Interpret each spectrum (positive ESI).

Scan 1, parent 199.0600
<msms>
<peak productMz="56.9656" rel="13"/>
<peak productMz="65.0393" rel="6" label="C5H5+"/>
<peak productMz="95.0496" rel="35" label="C6H7O+"/>
<peak productMz="98.9757" rel="28"/>
<peak productMz="116.9861" rel="24"/>
<peak productMz="123.0443" rel="14" label="C7H7O2+ loss of C2H4O3"/>
<peak productMz="125.0236" rel="12" label="C6H5O3+ loss of C3H6O2"/>
<peak productMz="134.9965" rel="15"/>
<peak productMz="140.0017" rel="28"/>
<peak productMz="140.0467" rel="100" label="C7H8O3+•"/>
<peak productMz="153.0548" rel="5" label="C8H9O3+ loss of CH2O2"/>
<peak productMz="155.0702" rel="17" label="C8H11O3+ loss of CO2"/>
<peak productMz="158.0126" rel="24"/>
<peak productMz="181.0284" rel="30"/>
</msms>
[M+H]+ of C9H10O5; best candidate, uncertain: Syringic acid, COc1cc(C(=O)O)cc(OC)c1O. Likely class: Benzene and substituted derivatives. Confidence 0.58. Energy setting: 27.5.
Structure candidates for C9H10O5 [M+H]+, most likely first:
Syringic acid, COc1cc(C(=O)O)cc(OC)c1O: 58%
3-Hydroxy-4,5-dimethoxybenzoic acid, COc1cc(C(=O)O)cc(O)c1OC: 17%
not listed: 25%

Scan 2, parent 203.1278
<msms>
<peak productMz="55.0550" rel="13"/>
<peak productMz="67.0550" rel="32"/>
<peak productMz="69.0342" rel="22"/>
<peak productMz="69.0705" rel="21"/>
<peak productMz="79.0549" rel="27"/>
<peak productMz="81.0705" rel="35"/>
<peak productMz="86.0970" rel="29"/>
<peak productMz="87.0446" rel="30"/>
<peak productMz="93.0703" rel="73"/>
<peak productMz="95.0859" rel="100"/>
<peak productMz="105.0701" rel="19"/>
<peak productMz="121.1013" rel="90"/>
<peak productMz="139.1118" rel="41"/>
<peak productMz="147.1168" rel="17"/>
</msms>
Neutral losses: CH2O2 + H2O to 139.1118. Low-mass fragments fit 139.1118 C9H15O+, 95.0859 C7H11+, 87.0446 C4H7O2+, 86.0970 C5H12N+, 81.0705 C6H9+. Often a marker: 86.0970 (leucine or isoleucine immonium); isomers are possible. Energy setting: 27.5.

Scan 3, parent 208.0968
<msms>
<peak productMz="60.0452" rel="71" label="C2H6NO+"/>
<peak productMz="79.0548" rel="21" label="C6H7+"/>
<peak productMz="81.0705" rel="2"/>
<peak productMz="95.0496" rel="2"/>
<peak productMz="98.9761" rel="1"/>
<peak productMz="103.0545" rel="9" label="C8H7+"/>
<peak productMz="105.0701" rel="2"/>
<peak productMz="106.0654" rel="52" label="C7H8N+"/>
<peak productMz="107.0494" rel="100" label="C7H7O+"/>
<peak productMz="131.0492" rel="40" label="C9H7O+ loss of C2H7NO2"/>
<peak productMz="148.0755" rel="27" label="C9H10NO+ loss of C2H4O2"/>
<peak productMz="149.0593" rel="5" label="C9H9O2+ loss of C2H5NO"/>
<peak productMz="167.0481" rel="2"/>
<peak productMz="190.0856" rel="5" label="C11H12NO2+ loss of H2O"/>
</msms>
[M+H]+ of C11H13NO3; best candidate, uncertain: 3-acetamido-3-phenylpropanoic acid, CC(=O)NC(CC(=O)O)c1ccccc1. Confidence 0.62. Energy setting: 27.5.
Structure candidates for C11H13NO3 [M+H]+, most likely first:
3-acetamido-3-phenylpropanoic acid, CC(=O)NC(CC(=O)O)c1ccccc1: 62%
not listed: 38%

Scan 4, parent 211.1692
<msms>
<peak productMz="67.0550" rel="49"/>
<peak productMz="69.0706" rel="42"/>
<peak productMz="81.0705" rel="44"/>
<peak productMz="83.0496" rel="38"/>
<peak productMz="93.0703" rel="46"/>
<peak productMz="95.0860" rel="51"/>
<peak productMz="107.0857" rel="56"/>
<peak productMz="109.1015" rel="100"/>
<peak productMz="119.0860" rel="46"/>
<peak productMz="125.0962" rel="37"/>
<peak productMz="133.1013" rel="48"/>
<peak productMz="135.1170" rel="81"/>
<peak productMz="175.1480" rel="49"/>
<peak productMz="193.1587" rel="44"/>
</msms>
Neutral losses: H2O to 193.1587, 2 H2O to 175.1480. Low-mass fragments fit 135.1170 C10H15+, 125.0962 C8H13O+, 109.1015 C8H13+, 107.0857 C8H11+, 95.0860 C7H11+, 93.0703 C7H9+, 83.0496 C5H7O+, 81.0705 C6H9+. Energy setting: 27.5.

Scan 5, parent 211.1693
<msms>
<peak productMz="67.0550" rel="44" label="C5H7+"/>
<peak productMz="81.0704" rel="39" label="C6H9+"/>
<peak productMz="83.0497" rel="30" label="C5H7O+"/>
<peak productMz="93.0703" rel="47" label="C7H9+"/>
<peak productMz="95.0859" rel="58" label="C7H11+"/>
<peak productMz="107.0857" rel="47" label="C8H11+"/>
<peak productMz="109.1014" rel="100" label="C8H13+"/>
<peak productMz="119.0857" rel="57"/>
<peak productMz="121.1014" rel="46" label="C9H13+ loss of C4H10O2"/>
<peak productMz="125.0962" rel="40" label="C8H13O+ loss of C5H10O"/>
<peak productMz="133.1011" rel="55" label="C10H13+ loss of C3H10O2"/>
<peak productMz="135.1168" rel="77" label="C10H15+ loss of C3H8O2"/>
<peak productMz="175.1481" rel="46" label="C13H19+ loss of 2 H2O"/>
<peak productMz="193.1587" rel="41" label="C13H21O+ loss of H2O"/>
</msms>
C13H23O2+; most likely C13H22O2 as [M+H]+. No structure assigned. Confidence 0.81. Energy setting: 27.5.

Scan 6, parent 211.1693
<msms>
<peak productMz="67.0550" rel="44" label="C5H7+"/>
<peak productMz="81.0704" rel="39" label="C6H9+"/>
<peak productMz="83.0497" rel="30" label="C5H7O+"/>
<peak productMz="93.0703" rel="47" label="C7H9+"/>
<peak productMz="95.0859" rel="58" label="C7H11+"/>
<peak productMz="107.0857" rel="47" label="C8H11+"/>
<peak productMz="109.1014" rel="100" label="C8H13+"/>
<peak productMz="119.0857" rel="57"/>
<peak productMz="121.1014" rel="46" label="C9H13+ loss of C4H10O2"/>
<peak productMz="125.0962" rel="40" label="C8H13O+ loss of C5H10O"/>
<peak productMz="133.1011" rel="55" label="C10H13+ loss of C3H10O2"/>
<peak productMz="135.1168" rel="77" label="C10H15+ loss of C3H8O2"/>
<peak productMz="175.1481" rel="46" label="C13H19+ loss of 2 H2O"/>
<peak productMz="193.1587" rel="41" label="C13H21O+ loss of H2O"/>
</msms>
C13H23O2+; most likely C13H22O2 as [M+H]+. No structure assigned. Confidence 0.81. Energy setting: 27.5.

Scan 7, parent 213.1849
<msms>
<peak productMz="55.0550" rel="17" label="C4H7+"/>
<peak productMz="69.0705" rel="28" label="C5H9+"/>
<peak productMz="81.0705" rel="30" label="C6H9+"/>
<peak productMz="83.0861" rel="17" label="C6H11+"/>
<peak productMz="93.0703" rel="23" label="C7H9+"/>
<peak productMz="95.0860" rel="52" label="C7H11+"/>
<peak productMz="97.1017" rel="19" label="C7H13+"/>
<peak productMz="99.0808" rel="24" label="C6H11O+"/>
<peak productMz="107.0859" rel="49" label="C8H11+"/>
<peak productMz="109.1017" rel="11" label="C8H13+"/>
<peak productMz="121.1014" rel="81"/>
<peak productMz="125.0962" rel="13" label="C8H13O+ loss of C5H12O"/>
<peak productMz="135.1169" rel="16" label="C10H15+ loss of C3H10O2"/>
<peak productMz="177.1637" rel="100" label="C13H21+ loss of 2 H2O"/>
</msms>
C13H25O2+; most likely C13H24O2 as [M+H]+. No structure assigned. Confidence 0.89. Energy setting: 27.5.

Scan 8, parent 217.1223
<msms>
<peak productMz="55.0551" rel="39" label="C4H7+"/>
<peak productMz="83.0497" rel="65" label="C5H7O+"/>
<peak productMz="91.0546" rel="19" label="C7H7+"/>
<peak productMz="101.0599" rel="23" label="C5H9O2+"/>
<peak productMz="105.0702" rel="23" label="C8H9+"/>
<peak productMz="111.0444" rel="80" label="C6H7O2+"/>
<peak productMz="119.0857" rel="17" label="C9H11+ loss of C5H6O2"/>
<peak productMz="123.0805" rel="14" label="C8H11O+ loss of C6H6O"/>
<peak productMz="129.0547" rel="28"/>
<peak productMz="129.0696" rel="24" label="C10H9+ loss of C4H8O2"/>
<peak productMz="133.0648" rel="14" label="C9H9O+ loss of C5H8O"/>
<peak productMz="155.0702" rel="100"/>
<peak productMz="173.0807" rel="73"/>
<peak productMz="217.1261" rel="25"/>
</msms>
Ion formula C14H17O2+; adduct and structure open. Confidence 0.99. Energy setting: 27.5.

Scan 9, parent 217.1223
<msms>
<peak productMz="55.0550" rel="60" label="C4H7+"/>
<peak productMz="83.0497" rel="62" label="C5H7O+"/>
<peak productMz="95.0132" rel="94" label="C5H3O2+"/>
<peak productMz="101.0599" rel="31" label="C5H9O2+"/>
<peak productMz="107.0858" rel="20" label="C8H11+"/>
<peak productMz="111.0443" rel="99" label="C6H7O2+"/>
<peak productMz="129.0548" rel="28"/>
<peak productMz="129.0702" rel="13" label="C10H9+ loss of C4H8O2"/>
<peak productMz="155.0704" rel="100"/>
<peak productMz="161.0595" rel="12" label="C10H9O2+ loss of C4H8"/>
<peak productMz="173.0810" rel="92"/>
<peak productMz="187.0761" rel="17" label="C12H11O2+ loss of C2H6"/>
<peak productMz="199.1121" rel="17" label="C14H15O+ loss of H2O"/>
<peak productMz="217.1259" rel="39"/>
</msms>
Ion formula C14H17O2+; adduct and structure open. Confidence 0.99. Energy setting: 27.5.

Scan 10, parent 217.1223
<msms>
<peak productMz="55.0551" rel="39" label="C4H7+"/>
<peak productMz="83.0497" rel="65" label="C5H7O+"/>
<peak productMz="91.0546" rel="19" label="C7H7+"/>
<peak productMz="101.0599" rel="23" label="C5H9O2+"/>
<peak productMz="105.0702" rel="23" label="C8H9+"/>
<peak productMz="111.0444" rel="80" label="C6H7O2+"/>
<peak productMz="119.0857" rel="17" label="C9H11+ loss of C5H6O2"/>
<peak productMz="123.0805" rel="14" label="C8H11O+ loss of C6H6O"/>
<peak productMz="129.0547" rel="28"/>
<peak productMz="129.0696" rel="24" label="C10H9+ loss of C4H8O2"/>
<peak productMz="133.0648" rel="14" label="C9H9O+ loss of C5H8O"/>
<peak productMz="155.0702" rel="100"/>
<peak productMz="173.0807" rel="73"/>
<peak productMz="217.1261" rel="25"/>
</msms>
Ion formula C14H17O2+; adduct and structure open. Confidence 0.99. Energy setting: 27.5.

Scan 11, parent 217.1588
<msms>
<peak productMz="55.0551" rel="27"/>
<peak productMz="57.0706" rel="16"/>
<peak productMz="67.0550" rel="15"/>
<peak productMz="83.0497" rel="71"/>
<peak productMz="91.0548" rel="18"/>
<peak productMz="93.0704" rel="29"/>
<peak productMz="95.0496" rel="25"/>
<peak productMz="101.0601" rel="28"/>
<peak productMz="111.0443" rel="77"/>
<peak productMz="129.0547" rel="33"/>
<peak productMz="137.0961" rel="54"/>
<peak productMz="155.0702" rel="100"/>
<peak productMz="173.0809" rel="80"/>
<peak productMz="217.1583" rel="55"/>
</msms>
Ion formula C15H21O+; adduct and structure open. Energy setting: 27.5.

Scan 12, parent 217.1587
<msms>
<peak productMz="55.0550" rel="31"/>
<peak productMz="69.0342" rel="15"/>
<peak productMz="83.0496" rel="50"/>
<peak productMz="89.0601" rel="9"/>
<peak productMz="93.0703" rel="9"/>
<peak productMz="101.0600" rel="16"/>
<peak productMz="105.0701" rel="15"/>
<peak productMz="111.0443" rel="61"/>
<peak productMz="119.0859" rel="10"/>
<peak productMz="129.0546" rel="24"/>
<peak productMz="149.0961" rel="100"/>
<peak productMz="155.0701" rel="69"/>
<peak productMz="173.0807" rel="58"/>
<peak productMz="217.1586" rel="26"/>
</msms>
Ion formula C15H21O+; adduct and structure open. Energy setting: 27.5.

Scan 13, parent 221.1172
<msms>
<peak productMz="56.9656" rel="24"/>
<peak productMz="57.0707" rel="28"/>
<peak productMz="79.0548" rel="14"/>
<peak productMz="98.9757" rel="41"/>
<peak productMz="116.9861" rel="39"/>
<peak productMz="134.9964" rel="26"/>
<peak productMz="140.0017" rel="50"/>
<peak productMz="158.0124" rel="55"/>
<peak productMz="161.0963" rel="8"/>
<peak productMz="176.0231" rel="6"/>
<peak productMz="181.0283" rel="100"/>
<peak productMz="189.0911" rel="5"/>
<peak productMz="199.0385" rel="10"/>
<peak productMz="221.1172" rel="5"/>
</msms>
Tentative composition C13H17O3+. Much of the strong signal is not assigned to this ion. Energy setting: 27.5.

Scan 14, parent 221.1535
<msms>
<peak productMz="56.9655" rel="15"/>
<peak productMz="57.0707" rel="53" label="C4H9+"/>
<peak productMz="79.0549" rel="27" label="C6H7+"/>
<peak productMz="85.0655" rel="21" label="C5H9O+"/>
<peak productMz="91.0547" rel="14" label="C7H7+"/>
<peak productMz="98.9758" rel="33"/>
<peak productMz="105.0704" rel="15" label="C8H9+"/>
<peak productMz="116.9863" rel="23"/>
<peak productMz="134.9965" rel="15"/>
<peak productMz="137.0960" rel="21" label="C9H13O+ loss of C5H8O"/>
<peak productMz="140.0019" rel="32"/>
<peak productMz="158.0126" rel="28"/>
<peak productMz="181.0285" rel="27"/>
<peak productMz="221.1535" rel="100" label="precursor"/>
</msms>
Tentative composition C14H21O2+. Confidence 0.76. Energy setting: 27.5.

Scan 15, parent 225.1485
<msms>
<peak productMz="71.0498" rel="46" label="C4H7O+"/>
<peak productMz="81.0705" rel="13" label="C6H9+"/>
<peak productMz="95.0859" rel="14" label="C7H11+"/>
<peak productMz="97.0653" rel="19" label="C6H9O+"/>
<peak productMz="99.0444" rel="100" label="C5H7O2+"/>
<peak productMz="107.0859" rel="44" label="C8H11+"/>
<peak productMz="109.0651" rel="33" label="C7H9O+"/>
<peak productMz="121.1013" rel="20" label="C9H13+"/>
<peak productMz="123.0805" rel="18" label="C8H11O+"/>
<peak productMz="123.1171" rel="17" label="C9H15+"/>
<peak productMz="165.1274" rel="15" label="C11H17O+ loss of C2H4O2"/>
<peak productMz="167.1068" rel="28" label="C10H15O2+ loss of C3H6O"/>
<peak productMz="183.1381" rel="42" label="C11H19O2+ loss of C2H2O"/>
<peak productMz="225.1480" rel="23" label="precursor"/>
</msms>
C13H21O3+; most likely C13H20O3 as [M+H]+. No structure assigned. Confidence 0.83. Energy setting: 27.5.

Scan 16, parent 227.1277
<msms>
<peak productMz="67.0550" rel="45" label="C5H7+"/>
<peak productMz="79.0548" rel="45" label="C6H7+"/>
<peak productMz="81.0704" rel="62" label="C6H9+"/>
<peak productMz="91.0547" rel="35" label="C7H7+"/>
<peak productMz="93.0703" rel="58" label="C7H9+"/>
<peak productMz="105.0701" rel="29" label="C8H9+"/>
<peak productMz="107.0494" rel="31" label="C7H7O+"/>
<peak productMz="107.0858" rel="34" label="C8H11+"/>
<peak productMz="121.1013" rel="100" label="C9H13+"/>
<peak productMz="145.1010" rel="54" label="C11H13+ loss of CH6O4"/>
<peak productMz="155.0855" rel="40" label="C12H11+ loss of H8O4"/>
<peak productMz="163.1118" rel="47" label="C11H15O+ loss of CH2O2 + H2O"/>
<peak productMz="173.0959" rel="50" label="C12H13O+ loss of 3 H2O"/>
<peak productMz="191.1063" rel="92" label="C12H15O2+ loss of 2 H2O"/>
</msms>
C12H19O4+; most likely C12H18O4 as [M+H]+. No structure assigned. Confidence 0.85. Energy setting: 27.5.
Structure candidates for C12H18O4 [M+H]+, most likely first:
5-[4-(5-oxooxolan-2-yl)butyl]oxolan-2-one, O=C1CCC(CCCCC2CCC(=O)O2)O1: 11%
not listed: 89%

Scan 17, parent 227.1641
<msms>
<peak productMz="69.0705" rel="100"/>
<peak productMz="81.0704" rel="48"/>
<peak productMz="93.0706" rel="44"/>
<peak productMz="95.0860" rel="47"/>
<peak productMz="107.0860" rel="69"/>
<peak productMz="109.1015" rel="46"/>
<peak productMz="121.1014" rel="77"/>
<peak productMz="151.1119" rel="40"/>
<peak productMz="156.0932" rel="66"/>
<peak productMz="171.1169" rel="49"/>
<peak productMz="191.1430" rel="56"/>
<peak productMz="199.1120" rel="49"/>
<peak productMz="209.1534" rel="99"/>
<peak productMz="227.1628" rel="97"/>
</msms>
Neutral losses: H2O to 209.1534, 2 H2O to 191.1430. Low-mass fragments fit 151.1119 C10H15O+, 121.1014 C9H13+, 109.1015 C8H13+, 107.0860 C8H11+, 95.0860 C7H11+, 81.0704 C6H9+. Energy setting: 27.5.

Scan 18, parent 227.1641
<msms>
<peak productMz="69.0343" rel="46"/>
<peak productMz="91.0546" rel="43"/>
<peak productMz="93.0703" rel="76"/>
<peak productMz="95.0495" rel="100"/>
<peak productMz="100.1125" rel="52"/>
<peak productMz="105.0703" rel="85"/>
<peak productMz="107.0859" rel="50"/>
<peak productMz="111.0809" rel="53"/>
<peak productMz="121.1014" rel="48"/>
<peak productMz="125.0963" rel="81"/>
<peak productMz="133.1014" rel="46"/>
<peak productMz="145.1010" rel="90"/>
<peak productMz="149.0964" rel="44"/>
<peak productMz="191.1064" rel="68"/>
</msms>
Low-mass fragments fit 125.0963 C8H13O+, 121.1014 C9H13+, 111.0809 C7H11O+, 107.0859 C8H11+, 95.0495 C6H7O+, 93.0703 C7H9+. Energy setting: 27.5.

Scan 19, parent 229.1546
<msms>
<peak productMz="58.0658" rel="9" label="C3H8N+"/>
<peak productMz="60.0815" rel="11" label="C3H10N+"/>
<peak productMz="68.0501" rel="1"/>
<peak productMz="70.0658" rel="52" label="C4H8N+"/>
<peak productMz="96.0810" rel="3" label="C6H10N+"/>
<peak productMz="98.0596" rel="2"/>
<peak productMz="114.0550" rel="6" label="C5H8NO2+"/>
<peak productMz="114.0912" rel="2" label="C6H12NO+"/>
<peak productMz="116.0707" rel="1"/>
<peak productMz="124.0756" rel="4" label="C7H10NO+"/>
<peak productMz="142.0863" rel="43" label="C7H12NO2+ loss of C4H9NO"/>
<peak productMz="170.0813" rel="1"/>
<peak productMz="205.9820" rel="1"/>
<peak productMz="229.1545" rel="100" label="precursor"/>
</msms>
[M]+ of C11H21N2O3; best candidate, uncertain: Tmap, CC(C(=O)N1CCCC1C(=O)[O-])[N+](C)(C)C. Confidence 0.70. Energy setting: 27.5.
Structure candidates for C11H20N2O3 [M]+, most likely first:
Tmap, CC(C(=O)N1CCCC1C(=O)[O-])[N+](C)(C)C: 70%
not listed: 30%

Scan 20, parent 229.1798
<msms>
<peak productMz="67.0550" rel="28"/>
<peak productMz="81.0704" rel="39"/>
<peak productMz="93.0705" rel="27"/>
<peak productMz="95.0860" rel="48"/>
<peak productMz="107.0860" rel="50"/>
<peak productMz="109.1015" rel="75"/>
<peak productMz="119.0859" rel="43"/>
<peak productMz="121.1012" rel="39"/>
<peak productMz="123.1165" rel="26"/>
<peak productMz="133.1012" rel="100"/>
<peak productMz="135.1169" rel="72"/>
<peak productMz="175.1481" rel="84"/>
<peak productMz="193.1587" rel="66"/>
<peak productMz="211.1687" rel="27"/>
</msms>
Neutral losses: H2O to 211.1687, 2 H2O to 193.1587, 3 H2O to 175.1481. Low-mass fragments fit 123.1165 C9H15+, 109.1015 C8H13+, 95.0860 C7H11+, 81.0704 C6H9+. Energy setting: 27.5.

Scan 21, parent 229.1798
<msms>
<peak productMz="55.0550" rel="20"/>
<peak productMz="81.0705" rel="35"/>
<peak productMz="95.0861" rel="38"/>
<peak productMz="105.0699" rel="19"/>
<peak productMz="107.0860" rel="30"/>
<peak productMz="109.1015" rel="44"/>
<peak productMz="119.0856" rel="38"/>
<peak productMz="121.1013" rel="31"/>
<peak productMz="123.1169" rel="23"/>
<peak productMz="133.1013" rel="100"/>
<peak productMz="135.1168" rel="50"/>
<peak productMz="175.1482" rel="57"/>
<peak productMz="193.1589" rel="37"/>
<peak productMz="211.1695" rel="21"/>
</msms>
Neutral losses: H2O to 211.1695, 2 H2O to 193.1589, 3 H2O to 175.1482. Low-mass fragments fit 123.1169 C9H15+, 109.1015 C8H13+, 95.0861 C7H11+, 81.0705 C6H9+. Energy setting: 27.5.

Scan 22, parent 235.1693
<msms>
<peak productMz="57.0706" rel="97" label="C4H9+"/>
<peak productMz="67.0548" rel="30" label="C5H7+"/>
<peak productMz="69.0706" rel="67" label="C5H9+"/>
<peak productMz="81.0704" rel="37" label="C6H9+"/>
<peak productMz="85.0654" rel="29" label="C5H9O+"/>
<peak productMz="91.0549" rel="23" label="C7H7+"/>
<peak productMz="93.0702" rel="51" label="C7H9+"/>
<peak productMz="95.0131" rel="100" label="C5H3O2+"/>
<peak productMz="95.0495" rel="24" label="C6H7O+"/>
<peak productMz="95.0862" rel="30" label="C7H11+"/>
<peak productMz="109.1017" rel="21" label="C8H13+"/>
<peak productMz="151.1119" rel="75" label="C10H15O+ loss of C5H8O"/>
<peak productMz="217.1583" rel="26" label="C15H21O+ loss of H2O"/>
<peak productMz="235.1687" rel="95" label="precursor"/>
</msms>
C15H23O2+; most likely C15H22O2 as [M+H]+. No structure assigned. Confidence 0.72. Energy setting: 27.5.

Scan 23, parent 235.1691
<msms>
<peak productMz="57.0707" rel="77" label="C4H9+"/>
<peak productMz="67.0551" rel="36" label="C5H7+"/>
<peak productMz="79.0551" rel="20" label="C6H7+"/>
<peak productMz="81.0707" rel="21" label="C6H9+"/>
<peak productMz="85.0652" rel="45" label="C5H9O+"/>
<peak productMz="91.0548" rel="68" label="C7H7+"/>
<peak productMz="93.0704" rel="63" label="C7H9+"/>
<peak productMz="95.0497" rel="45" label="C6H7O+"/>
<peak productMz="105.0707" rel="20" label="C8H9+"/>
<peak productMz="117.0703" rel="15" label="C9H9+"/>
<peak productMz="125.0968" rel="26" label="C8H13O+"/>
<peak productMz="133.1019" rel="28" label="C10H13+"/>
<peak productMz="137.0961" rel="100" label="C9H13O+ loss of C6H10O"/>
<peak productMz="217.1585" rel="78" label="C15H21O+ loss of H2O"/>
</msms>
C15H23O2+; most likely C15H22O2 as [M+H]+. No structure assigned. Confidence 0.84. Energy setting: 27.5.

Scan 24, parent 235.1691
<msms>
<peak productMz="57.0707" rel="74" label="C4H9+"/>
<peak productMz="67.0549" rel="40" label="C5H7+"/>
<peak productMz="81.0705" rel="19" label="C6H9+"/>
<peak productMz="85.0654" rel="38" label="C5H9O+"/>
<peak productMz="91.0547" rel="62" label="C7H7+"/>
<peak productMz="93.0704" rel="70" label="C7H9+"/>
<peak productMz="95.0495" rel="44" label="C6H7O+"/>
<peak productMz="95.0858" rel="20" label="C7H11+"/>
<peak productMz="125.0965" rel="22" label="C8H13O+"/>
<peak productMz="133.1013" rel="24" label="C10H13+"/>
<peak productMz="137.0962" rel="100" label="C9H13O+ loss of C6H10O"/>
<peak productMz="195.0054" rel="46"/>
<peak productMz="217.1585" rel="74" label="C15H21O+ loss of H2O"/>
<peak productMz="235.1685" rel="24" label="precursor"/>
</msms>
C15H23O2+; most likely C15H22O2 as [M+H]+. No structure assigned. Confidence 0.72. Energy setting: 27.5.

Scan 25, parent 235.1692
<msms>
<peak productMz="56.9654" rel="26"/>
<peak productMz="57.0707" rel="61" label="C4H9+"/>
<peak productMz="79.0546" rel="25" label="C6H7+"/>
<peak productMz="81.0705" rel="43" label="C6H9+"/>
<peak productMz="91.0549" rel="39" label="C7H7+"/>
<peak productMz="93.0703" rel="31" label="C7H9+"/>
<peak productMz="95.0862" rel="40" label="C7H11+"/>
<peak productMz="105.0701" rel="50" label="C8H9+"/>
<peak productMz="107.0857" rel="25" label="C8H11+"/>
<peak productMz="133.1015" rel="24" label="C10H13+"/>
<peak productMz="149.0961" rel="30" label="C10H13O+ loss of C5H10O"/>
<peak productMz="187.0751" rel="53"/>
<peak productMz="217.1590" rel="46" label="C15H21O+ loss of H2O"/>
<peak productMz="235.1688" rel="100" label="precursor"/>
</msms>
C15H23O2+; most likely C15H22O2 as [M+H]+. No structure assigned. Confidence 0.84. Energy setting: 27.5.

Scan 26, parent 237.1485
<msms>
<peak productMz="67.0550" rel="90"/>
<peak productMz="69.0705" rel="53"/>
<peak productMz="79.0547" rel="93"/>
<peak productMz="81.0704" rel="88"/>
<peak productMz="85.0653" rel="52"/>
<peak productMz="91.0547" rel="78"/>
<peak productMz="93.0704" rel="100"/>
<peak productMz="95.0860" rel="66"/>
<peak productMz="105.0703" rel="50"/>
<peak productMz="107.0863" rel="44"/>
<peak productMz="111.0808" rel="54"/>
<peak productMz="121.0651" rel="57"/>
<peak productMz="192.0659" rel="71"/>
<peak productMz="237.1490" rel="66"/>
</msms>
Low-mass fragments fit 121.0651 C8H9O+, 111.0808 C7H11O+, 105.0703 C8H9+, 95.0860 C7H11+, 93.0704 C7H9+, 91.0547 C7H7+, 85.0653 C5H9O+, 81.0704 C6H9+, 79.0547 C6H7+. Often a marker: 91.0547 (benzyl or tropylium); isomers are possible. Energy setting: 27.5.

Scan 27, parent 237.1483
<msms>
<peak productMz="55.0551" rel="53" label="C4H7+"/>
<peak productMz="81.0704" rel="37" label="C6H9+"/>
<peak productMz="83.0498" rel="95" label="C5H7O+"/>
<peak productMz="83.0860" rel="71" label="C6H11+"/>
<peak productMz="95.0859" rel="44" label="C7H11+"/>
<peak productMz="107.0859" rel="41" label="C8H11+"/>
<peak productMz="109.1015" rel="41" label="C8H13+"/>
<peak productMz="111.0446" rel="44" label="C6H7O2+"/>
<peak productMz="149.1326" rel="34" label="C11H17+ loss of C3H4O3"/>
<peak productMz="177.1274" rel="37" label="C12H17O+ loss of C2H4O2"/>
<peak productMz="179.1068" rel="77" label="C11H15O2+ loss of C3H6O"/>
<peak productMz="192.0656" rel="96"/>
<peak productMz="195.1385" rel="75" label="C12H19O2+ loss of C2H2O"/>
<peak productMz="237.1476" rel="100" label="precursor"/>
</msms>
Ion formula C14H21O3+; adduct and structure open. Confidence 0.99. Energy setting: 27.5.

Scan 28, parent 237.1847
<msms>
<peak productMz="57.0707" rel="62" label="C4H9+"/>
<peak productMz="67.0550" rel="43" label="C5H7+"/>
<peak productMz="69.0705" rel="17" label="C5H9+"/>
<peak productMz="79.0548" rel="22" label="C6H7+"/>
<peak productMz="81.0704" rel="86" label="C6H9+"/>
<peak productMz="85.0652" rel="38" label="C5H9O+"/>
<peak productMz="93.0703" rel="27" label="C7H9+"/>
<peak productMz="95.0496" rel="25" label="C6H7O+"/>
<peak productMz="95.0859" rel="87" label="C7H11+"/>
<peak productMz="137.0964" rel="55" label="C9H13O+"/>
<peak productMz="155.9737" rel="32"/>
<peak productMz="192.0647" rel="31"/>
<peak productMz="197.0005" rel="100"/>
<peak productMz="219.1742" rel="100" label="C15H23O+ loss of H2O"/>
</msms>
C15H25O2+; most likely C15H24O2 as [M+H]+. No structure assigned. Confidence 0.89. Energy setting: 27.5.

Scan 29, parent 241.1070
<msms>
<peak productMz="67.0550" rel="21" label="C5H7+"/>
<peak productMz="71.0498" rel="100" label="C4H7O+"/>
<peak productMz="81.0341" rel="28" label="C5H5O+"/>
<peak productMz="91.0548" rel="15" label="C7H7+"/>
<peak productMz="95.0496" rel="22" label="C6H7O+"/>
<peak productMz="113.0600" rel="31" label="C6H9O2+"/>
<peak productMz="117.0701" rel="20" label="C9H9+"/>
<peak productMz="123.0441" rel="15" label="C7H7O2+"/>
<peak productMz="140.0021" rel="15"/>
<peak productMz="159.0799" rel="14" label="C11H11O+ loss of CH6O4"/>
<peak productMz="177.0907" rel="17" label="C11H13O2+ loss of CH2O2 + H2O"/>
<peak productMz="181.0857" rel="28" label="C10H13O3+ loss of C2H4O2"/>
<peak productMz="223.0969" rel="18" label="C12H15O4+ loss of H2O"/>
<peak productMz="241.1062" rel="26" label="precursor"/>
</msms>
C12H17O5+; most likely C12H16O5 as [M+H]+. No structure assigned. Confidence 0.82. Energy setting: 27.5.

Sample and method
Study organism: Ginkgo biloba
Mass spectrometer: Q Exactive
Data set: Reference metabolome of Ginkgo biloba, several tissues, redundant spectra removed
